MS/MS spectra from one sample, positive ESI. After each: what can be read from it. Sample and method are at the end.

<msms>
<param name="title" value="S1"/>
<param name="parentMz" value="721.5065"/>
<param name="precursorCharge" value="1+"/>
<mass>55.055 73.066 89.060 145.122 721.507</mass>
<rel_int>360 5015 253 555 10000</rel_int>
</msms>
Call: Fragments with one fitting formula: 89.060 C4H9O2+, 73.066 C4H9O+. RT = 670 s

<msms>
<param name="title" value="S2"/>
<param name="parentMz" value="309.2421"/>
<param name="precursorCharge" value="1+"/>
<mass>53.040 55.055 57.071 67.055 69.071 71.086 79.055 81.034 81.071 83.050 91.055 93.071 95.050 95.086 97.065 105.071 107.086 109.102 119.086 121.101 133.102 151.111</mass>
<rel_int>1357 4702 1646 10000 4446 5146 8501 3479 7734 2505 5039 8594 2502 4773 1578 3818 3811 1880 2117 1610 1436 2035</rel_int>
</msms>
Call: Tentatively the lipid MG 16:2 (C19H34O4, [M+H-H2O]+). (p = 0.56). RT = 678 s.
Peaks:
53.040: C4H5+
55.055: C4H7+
57.071: C4H9+
67.055: C5H7+
69.071: C5H9+
71.086: C5H11+
79.055: C6H7+
81.034: C5H5O+
81.071: C6H9+
83.050: C5H7O+
91.055: C7H7+
93.071: C7H9+
95.050: C6H7O+
95.086: C7H11+
97.065: C6H9O+
105.071: C8H9+
107.086: C8H11+
109.102: C8H13+
119.086: C9H11+ loss of C10H22O3
121.101: C9H13+ loss of C10H20O3
133.102: C10H13+ loss of C9H20O3

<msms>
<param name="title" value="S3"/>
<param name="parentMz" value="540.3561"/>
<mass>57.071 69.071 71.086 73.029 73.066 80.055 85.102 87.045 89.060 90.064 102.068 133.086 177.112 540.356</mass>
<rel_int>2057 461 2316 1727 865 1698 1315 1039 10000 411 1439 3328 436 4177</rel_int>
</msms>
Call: Ion formula probably C26H54NO8S+. (p = 0.65). RT = 684 s.
Possible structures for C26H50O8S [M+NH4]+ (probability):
CCCCCCCCC=CCCCCCCCCOCCOCCOCCOC(=O)CS(=O)(=O)O, p=43%
none of these, p=57%
Peaks:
57.071: C4H9+
69.071: C5H9+
71.086: C5H11+
73.029: C3H5O2+
73.066: C4H9O+
85.102: C6H13+
87.045: C4H7O2+
89.060: C4H9O2+
133.086: C6H13O3+
177.112: C8H17O4+
540.356: C26H54NO8S+ precursor

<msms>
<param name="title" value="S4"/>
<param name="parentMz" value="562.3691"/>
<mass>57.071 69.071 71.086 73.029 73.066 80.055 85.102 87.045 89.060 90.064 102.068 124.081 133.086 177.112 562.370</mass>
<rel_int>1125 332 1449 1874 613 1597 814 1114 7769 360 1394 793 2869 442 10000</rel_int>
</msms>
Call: Fragments with one fitting formula: 89.060 C4H9O2+, 87.045 C4H7O2+, 85.102 C6H13+, 73.066 C4H9O+, 73.029 C3H5O2+, 71.086 C5H11+. Often a marker: 89.060 (polyethylene glycol unit); isomers are possible. RT = 681 s

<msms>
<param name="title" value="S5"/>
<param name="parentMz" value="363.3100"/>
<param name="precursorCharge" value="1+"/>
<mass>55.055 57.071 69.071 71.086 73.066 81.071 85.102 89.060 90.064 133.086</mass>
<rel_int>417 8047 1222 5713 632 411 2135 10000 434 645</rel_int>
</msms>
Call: Likely 3,6,9,12-Tetraoxatetracosan-1-ol, CCCCCCCCCCCCOCCOCCOCCOCCO or a close isomer (C20H42O5, [M+H]+). Likely class: Organooxygen compounds. (p = 0.86). RT = 647 s.
Possible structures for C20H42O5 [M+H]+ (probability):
3,6,9,12-Tetraoxatetracosan-1-ol, CCCCCCCCCCCCOCCOCCOCCOCCO, p=86%
none of these, p=14%
Peaks:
55.055: C4H7+
57.071: C4H9+
69.071: C5H9+
71.086: C5H11+
73.066: C4H9O+
81.071: C6H9+
85.102: C6H13+

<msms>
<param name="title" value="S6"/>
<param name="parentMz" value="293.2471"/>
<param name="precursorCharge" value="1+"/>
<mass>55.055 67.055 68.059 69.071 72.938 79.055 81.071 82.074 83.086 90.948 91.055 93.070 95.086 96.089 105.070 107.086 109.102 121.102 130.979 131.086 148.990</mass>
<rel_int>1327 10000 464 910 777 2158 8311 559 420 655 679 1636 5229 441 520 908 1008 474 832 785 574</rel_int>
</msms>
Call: Ion C19H33O2+, likely [M+H]+ of C19H32O2; structure open. Likely class: Fatty Acyls. (p = 0.83). RT = 673 s.
Peaks:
55.055: C4H7+
67.055: C5H7+
69.071: C5H9+
79.055: C6H7+
81.071: C6H9+
83.086: C6H11+
91.055: C7H7+
93.070: C7H9+
95.086: C7H11+ loss of C12H22O2
105.070: C8H9+ loss of C11H24O2
107.086: C8H11+ loss of C11H22O2
109.102: C8H13+ loss of C11H20O2
121.102: C9H13+ loss of C10H20O2
131.086: C10H11+ loss of C9H22O2

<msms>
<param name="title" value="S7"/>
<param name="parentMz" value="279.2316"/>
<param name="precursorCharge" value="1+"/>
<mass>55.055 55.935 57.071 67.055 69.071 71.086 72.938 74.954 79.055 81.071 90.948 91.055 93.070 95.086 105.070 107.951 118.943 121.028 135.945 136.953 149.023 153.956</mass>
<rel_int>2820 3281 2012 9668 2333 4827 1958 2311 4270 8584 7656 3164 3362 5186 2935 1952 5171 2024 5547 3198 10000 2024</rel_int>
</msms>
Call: Ion formula C18H31O2+; adduct and structure open. Likely class: Fatty Acyls. (p = 1.00). RT = 642 s.
Peaks:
55.055: C4H7+
57.071: C4H9+
67.055: C5H7+
69.071: C5H9+
71.086: C5H11+
79.055: C6H7+
81.071: C6H9+ loss of C12H22O2
91.055: C7H7+ loss of C11H24O2
93.070: C7H9+ loss of C11H22O2
95.086: C7H11+ loss of C11H20O2
105.070: C8H9+ loss of C10H22O2

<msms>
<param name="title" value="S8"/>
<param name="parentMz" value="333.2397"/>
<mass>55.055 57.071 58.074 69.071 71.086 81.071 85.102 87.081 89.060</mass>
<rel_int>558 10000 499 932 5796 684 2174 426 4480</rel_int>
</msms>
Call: Fragments with one fitting formula: 89.060 C4H9O2+, 85.102 C6H13+, 81.071 C6H9+, 71.086 C5H11+, 69.071 C5H9+. Often a marker: 89.060 (polyethylene glycol unit); isomers are possible. RT = 663 s

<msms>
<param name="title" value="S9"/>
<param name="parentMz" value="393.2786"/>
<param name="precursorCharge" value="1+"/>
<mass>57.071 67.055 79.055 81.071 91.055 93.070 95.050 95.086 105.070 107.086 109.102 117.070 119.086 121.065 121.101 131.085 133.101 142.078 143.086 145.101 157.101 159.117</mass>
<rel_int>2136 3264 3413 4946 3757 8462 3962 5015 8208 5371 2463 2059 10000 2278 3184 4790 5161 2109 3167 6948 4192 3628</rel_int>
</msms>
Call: Ion C27H37O2+, likely [M+H]+ of C27H36O2; structure open. (p = 0.73). RT = 661 s.
Possible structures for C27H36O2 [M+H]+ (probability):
3-hydroxy-10'-apo-alpha-carotenal, CC(C=CC=O)=CC=CC=C(C)C=CC=C(C)C=CC1C(C)=CC(O)CC1(C)C, p=37%
none of these, p=63%
Peaks:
57.071: C4H9+
67.055: C5H7+
79.055: C6H7+
81.071: C6H9+
91.055: C7H7+
93.070: C7H9+
95.050: C6H7O+
95.086: C7H11+
105.070: C8H9+
107.086: C8H11+
109.102: C8H13+
117.070: C9H9+
119.086: C9H11+
121.065: C8H9O+
121.101: C9H13+
131.085: C10H11+
133.101: C10H13+
143.086: C11H11+
159.117: C12H15+

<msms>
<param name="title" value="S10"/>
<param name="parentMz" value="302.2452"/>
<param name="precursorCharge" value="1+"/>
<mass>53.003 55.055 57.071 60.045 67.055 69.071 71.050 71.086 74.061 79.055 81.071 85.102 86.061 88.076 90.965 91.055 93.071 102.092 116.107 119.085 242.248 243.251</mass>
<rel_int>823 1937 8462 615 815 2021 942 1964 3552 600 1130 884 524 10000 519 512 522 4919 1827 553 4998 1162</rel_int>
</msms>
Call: Tentatively the lipid FA 18:2 amide (C18H33NO, [M+Na]+). Another ion of the same compound would help confirm this. (p = 0.61). RT = 688 s.
Peaks:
53.003: C3HO+
55.055: C4H7+
57.071: C4H9+
60.045: C2H6NO+
67.055: C5H7+
69.071: C5H9+
71.050: C4H7O+
71.086: C5H11+
74.061: C3H8NO+
79.055: C6H7+
81.071: C6H9+
85.102: C6H13+
86.061: C4H8NO+
88.076: C4H10NO+
91.055: C7H7+
93.071: C7H9+
102.092: C5H12NO+
116.107: C6H14NO+ loss of C12H19Na
119.085: C9H11+ loss of C9H22NNaO

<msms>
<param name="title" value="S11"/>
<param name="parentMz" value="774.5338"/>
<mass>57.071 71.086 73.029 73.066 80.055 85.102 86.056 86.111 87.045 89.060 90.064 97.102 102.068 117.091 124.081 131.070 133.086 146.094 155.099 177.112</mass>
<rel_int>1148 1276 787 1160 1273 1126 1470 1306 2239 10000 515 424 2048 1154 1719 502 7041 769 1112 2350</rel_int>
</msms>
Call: Fragments with one fitting formula: 146.094 C5H12N3O2+, 117.091 C6H13O2+, 89.060 C4H9O2+, 87.045 C4H7O2+, 85.102 C6H13+, 73.066 C4H9O+, 73.029 C3H5O2+, 71.086 C5H11+. Often a marker: 89.060 (polyethylene glycol unit); isomers are possible. RT = 695 s

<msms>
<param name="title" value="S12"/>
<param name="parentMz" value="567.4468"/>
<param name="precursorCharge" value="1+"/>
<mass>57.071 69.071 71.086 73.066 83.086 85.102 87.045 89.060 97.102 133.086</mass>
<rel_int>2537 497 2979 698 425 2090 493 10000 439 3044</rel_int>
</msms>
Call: Tentatively CCCCCCCCCCCCCCOCCOCCOCCOCCOCCOCCOCCOCCO or a related isomer (C30H62O9, [M+H]+). Likely class: Organooxygen compounds. (p = 0.52). RT = 682 s.
Possible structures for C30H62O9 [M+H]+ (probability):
CCCCCCCCCCCCCCOCCOCCOCCOCCOCCOCCOCCOCCO, p=52%
none of these, p=48%
Peaks:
57.071: C4H9+
69.071: C5H9+
71.086: C5H11+
73.066: C4H9O+
83.086: C6H11+
85.102: C6H13+
87.045: C4H7O2+
89.060: C4H9O2+
97.102: C7H13+
133.086: C6H13O3+

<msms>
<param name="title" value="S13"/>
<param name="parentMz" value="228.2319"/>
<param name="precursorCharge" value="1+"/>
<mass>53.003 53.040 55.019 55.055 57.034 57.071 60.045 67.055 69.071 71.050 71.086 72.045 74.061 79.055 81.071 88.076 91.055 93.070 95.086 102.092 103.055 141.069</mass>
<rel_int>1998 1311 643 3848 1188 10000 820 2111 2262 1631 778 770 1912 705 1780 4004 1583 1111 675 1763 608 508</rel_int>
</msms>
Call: Tentatively Tetradecanamide, CCCCCCCCCCCCCC(N)=O or a related isomer (C14H29NO, [M+H]+). (p = 0.51). RT = 648 s.
Possible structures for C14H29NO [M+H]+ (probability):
Tetradecanamide, CCCCCCCCCCCCCC(N)=O, p=23%
none of these, p=77%
Peaks:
53.040: C4H5+ loss of C10H25NO
55.019: C3H3O+ loss of C11H27N
55.055: C4H7+ loss of C10H23NO
57.034: C3H5O+ loss of C11H25N
57.071: C4H9+ loss of C10H21NO
60.045: C2H6NO+ loss of C12H24
67.055: C5H7+ loss of C9H23NO
69.071: C5H9+ loss of C9H21NO
71.050: C4H7O+ loss of C10H23N
71.086: C5H11+ loss of C9H19NO
72.045: C3H6NO+ loss of C11H24
74.061: C3H8NO+ loss of C11H22
79.055: C6H7+ loss of C8H23NO
81.071: C6H9+ loss of C8H21NO
88.076: C4H10NO+ loss of C10H20
93.070: C7H9+ loss of C7H21NO
95.086: C7H11+ loss of C7H19NO
102.092: C5H12NO+ loss of C9H18

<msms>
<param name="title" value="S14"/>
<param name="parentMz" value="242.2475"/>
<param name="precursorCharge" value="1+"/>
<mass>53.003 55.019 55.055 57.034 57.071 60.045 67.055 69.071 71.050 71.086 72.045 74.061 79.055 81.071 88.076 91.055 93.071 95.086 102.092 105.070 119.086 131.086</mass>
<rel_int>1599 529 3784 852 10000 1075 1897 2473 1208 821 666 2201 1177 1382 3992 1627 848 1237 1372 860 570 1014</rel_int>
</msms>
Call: Ion formula probably C15H32NO+. This spectrum alone may not be enough to confirm it. (p = 0.64). RT = 668 s.
Possible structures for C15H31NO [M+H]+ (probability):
2-aminopentadec-4-en-1-ol, CCCCCCCCCCC=CCC(N)CO, p=22%
none of these, p=78%
Peaks:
55.019: C3H3O+ loss of C12H29N
55.055: C4H7+ loss of C11H25NO
57.034: C3H5O+ loss of C12H27N
57.071: C4H9+ loss of C11H23NO
60.045: C2H6NO+ loss of C13H26
67.055: C5H7+ loss of C10H25NO
69.071: C5H9+ loss of C10H23NO
71.050: C4H7O+ loss of C11H25N
71.086: C5H11+ loss of C10H21NO
72.045: C3H6NO+ loss of C12H26
74.061: C3H8NO+ loss of C12H24
79.055: C6H7+ loss of C9H25NO
81.071: C6H9+ loss of C9H23NO
88.076: C4H10NO+ loss of C11H22
93.071: C7H9+ loss of C8H23NO
95.086: C7H11+ loss of C8H21NO
102.092: C5H12NO+ loss of C10H20

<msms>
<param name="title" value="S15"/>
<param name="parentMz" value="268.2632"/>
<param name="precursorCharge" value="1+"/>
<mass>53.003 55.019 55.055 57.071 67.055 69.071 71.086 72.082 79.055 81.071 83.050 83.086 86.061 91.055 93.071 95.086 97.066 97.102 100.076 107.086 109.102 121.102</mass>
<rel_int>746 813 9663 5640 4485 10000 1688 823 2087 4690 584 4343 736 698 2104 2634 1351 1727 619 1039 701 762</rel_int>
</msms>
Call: Ion formula probably C17H34NO+. This spectrum alone may not be enough to confirm it. (p = 0.71). RT = 691 s.
Peaks:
53.003: C3HO+
55.019: C3H3O+
55.055: C4H7+
57.071: C4H9+
67.055: C5H7+
69.071: C5H9+ loss of C12H25NO
71.086: C5H11+ loss of C12H23NO
72.082: C4H10N+ loss of C13H24O
79.055: C6H7+ loss of C11H27NO
81.071: C6H9+ loss of C11H25NO
83.050: C5H7O+ loss of C12H27N
83.086: C6H11+ loss of C11H23NO
86.061: C4H8NO+ loss of C13H26
91.055: C7H7+ loss of C10H27NO
93.071: C7H9+ loss of C10H25NO
95.086: C7H11+ loss of C10H23NO
97.066: C6H9O+ loss of C11H25N
97.102: C7H13+ loss of C10H21NO
100.076: C5H10NO+ loss of C12H24
107.086: C8H11+ loss of C9H23NO
109.102: C8H13+ loss of C9H21NO
121.102: C9H13+ loss of C8H21NO

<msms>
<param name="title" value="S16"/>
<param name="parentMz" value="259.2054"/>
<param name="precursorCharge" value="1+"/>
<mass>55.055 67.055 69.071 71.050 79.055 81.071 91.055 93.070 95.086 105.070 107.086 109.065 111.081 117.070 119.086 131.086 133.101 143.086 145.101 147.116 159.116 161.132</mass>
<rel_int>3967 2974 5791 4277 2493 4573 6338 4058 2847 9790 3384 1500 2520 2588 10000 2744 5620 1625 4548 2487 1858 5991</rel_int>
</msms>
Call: Ion formula C18H27O+; adduct and structure open. This scan alone may not settle the call. (p = 0.93). RT = 692 s.
Peaks:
55.055: C4H7+
67.055: C5H7+ loss of C13H20O
69.071: C5H9+ loss of C13H18O
71.050: C4H7O+ loss of C14H20
79.055: C6H7+ loss of C12H20O
81.071: C6H9+ loss of C12H18O
91.055: C7H7+ loss of C11H20O
93.070: C7H9+ loss of C11H18O
95.086: C7H11+ loss of C11H16O
105.070: C8H9+ loss of C10H18O
107.086: C8H11+ loss of C10H16O
109.065: C7H9O+ loss of C11H18
111.081: C7H11O+ loss of C11H16
117.070: C9H9+ loss of C9H18O
119.086: C9H11+ loss of C9H16O
131.086: C10H11+ loss of C8H16O
133.101: C10H13+ loss of C8H14O
143.086: C11H11+ loss of C7H16O
145.101: C11H13+ loss of C7H14O

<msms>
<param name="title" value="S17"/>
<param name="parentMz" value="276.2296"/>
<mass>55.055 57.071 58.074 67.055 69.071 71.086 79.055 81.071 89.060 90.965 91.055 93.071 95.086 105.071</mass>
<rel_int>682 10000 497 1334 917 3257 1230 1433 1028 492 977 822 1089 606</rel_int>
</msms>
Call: Tentatively the lipid FA 16:1 amide (C16H31NO, [M+Na]+). Another ion of the same compound would help confirm this. (p = 0.63). RT = 668 s.
Peaks:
55.055: C4H7+
57.071: C4H9+
67.055: C5H7+
69.071: C5H9+
71.086: C5H11+
79.055: C6H7+ loss of C10H24NNaO
81.071: C6H9+ loss of C10H22NNaO
91.055: C7H7+ loss of C9H24NNaO
93.071: C7H9+ loss of C9H22NNaO
95.086: C7H11+ loss of C9H20NNaO
105.071: C8H9+ loss of C8H22NNaO

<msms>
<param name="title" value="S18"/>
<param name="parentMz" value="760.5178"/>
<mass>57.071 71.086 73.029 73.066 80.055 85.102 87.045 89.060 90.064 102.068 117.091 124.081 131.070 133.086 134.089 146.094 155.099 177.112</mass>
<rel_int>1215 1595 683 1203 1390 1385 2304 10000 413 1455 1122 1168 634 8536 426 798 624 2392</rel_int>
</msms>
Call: Fragments with one fitting formula: 146.094 C5H12N3O2+, 117.091 C6H13O2+, 89.060 C4H9O2+, 87.045 C4H7O2+, 85.102 C6H13+, 73.066 C4H9O+, 73.029 C3H5O2+, 71.086 C5H11+. Often a marker: 89.060 (polyethylene glycol unit); isomers are possible. RT = 659 s

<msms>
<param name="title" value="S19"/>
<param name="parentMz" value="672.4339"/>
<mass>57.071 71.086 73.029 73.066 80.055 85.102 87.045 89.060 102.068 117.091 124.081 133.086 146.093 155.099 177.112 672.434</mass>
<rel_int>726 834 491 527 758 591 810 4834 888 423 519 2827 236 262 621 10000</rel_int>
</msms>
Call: Fragments with one fitting formula: 89.060 C4H9O2+, 87.045 C4H7O2+, 85.102 C6H13+, 73.066 C4H9O+, 73.029 C3H5O2+, 71.086 C5H11+. Often a marker: 89.060 (polyethylene glycol unit); isomers are possible. RT = 666 s

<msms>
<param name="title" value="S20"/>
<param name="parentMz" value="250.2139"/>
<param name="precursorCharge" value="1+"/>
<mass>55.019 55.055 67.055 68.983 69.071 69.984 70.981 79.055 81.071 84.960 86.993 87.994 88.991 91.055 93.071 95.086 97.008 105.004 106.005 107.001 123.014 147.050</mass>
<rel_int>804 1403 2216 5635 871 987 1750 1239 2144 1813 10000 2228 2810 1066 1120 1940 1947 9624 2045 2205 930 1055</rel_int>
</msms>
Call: Ion formula C14H29NNaO+; adduct and structure open. Another ion of the same compound would help confirm this. Much of the strong signal is not assigned to this ion. RT = 656 s

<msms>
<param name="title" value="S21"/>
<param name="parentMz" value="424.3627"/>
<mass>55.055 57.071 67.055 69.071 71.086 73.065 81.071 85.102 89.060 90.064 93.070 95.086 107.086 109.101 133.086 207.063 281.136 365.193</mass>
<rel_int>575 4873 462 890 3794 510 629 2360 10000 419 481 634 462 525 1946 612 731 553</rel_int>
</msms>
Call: Tentatively Laureth-5, CCCCCCCCCCCCOCCOCCOCCOCCOCCO or a related isomer (C22H46O6, [M+NH4]+). Likely class: Organooxygen compounds. (p = 0.64). RT = 645 s.
Possible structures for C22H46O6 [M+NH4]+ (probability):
Laureth-5, CCCCCCCCCCCCOCCOCCOCCOCCOCCO, p=64%
CCCCCC(C)CCCCCOCCOCCOCCOCCOCCO, p=7%
CCCCCCCCC(C)CCOCCOCCOCCOCCOCCO, p=6%
CCCCCCC(C)CCCCOCCOCCOCCOCCOCCO, p=3%
none of these, p=20%
Peaks:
55.055: C4H7+
57.071: C4H9+
67.055: C5H7+
69.071: C5H9+
71.086: C5H11+
73.065: C4H9O+
81.071: C6H9+
85.102: C6H13+
93.070: C7H9+
95.086: C7H11+
107.086: C8H11+
109.101: C8H13+

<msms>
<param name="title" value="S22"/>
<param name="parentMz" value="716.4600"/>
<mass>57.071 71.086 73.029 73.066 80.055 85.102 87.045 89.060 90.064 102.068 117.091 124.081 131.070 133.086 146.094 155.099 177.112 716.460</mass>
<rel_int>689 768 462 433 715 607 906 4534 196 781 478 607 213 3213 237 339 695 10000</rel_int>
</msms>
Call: Fragments with one fitting formula: 89.060 C4H9O2+, 87.045 C4H7O2+, 85.102 C6H13+, 73.066 C4H9O+, 73.029 C3H5O2+, 71.086 C5H11+. Often a marker: 89.060 (polyethylene glycol unit); isomers are possible. RT = 662 s

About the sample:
Organism: Desmonostoc muscorum
Acquired on: Q Exactive Focus
Study design: Solid-phase extraction fractions of increasing polarity (n-hexane, ethyl acetate, methanol) from the cyanobacterium Desmonostoc muscorum LEGE 12446 were analysed by LC-MS/MS for natural products.
Preparation in this study: SPE fractionation with n-hexane, ethyl acetate and methanol; analysed on a Q Exactive Focus.
Material: cyanobacterial biomass extract
Strain: LEGE 12446
Method: Q Exactive Focus
Dataset: Desmonostoc muscorum LEGE 12446
MassIVE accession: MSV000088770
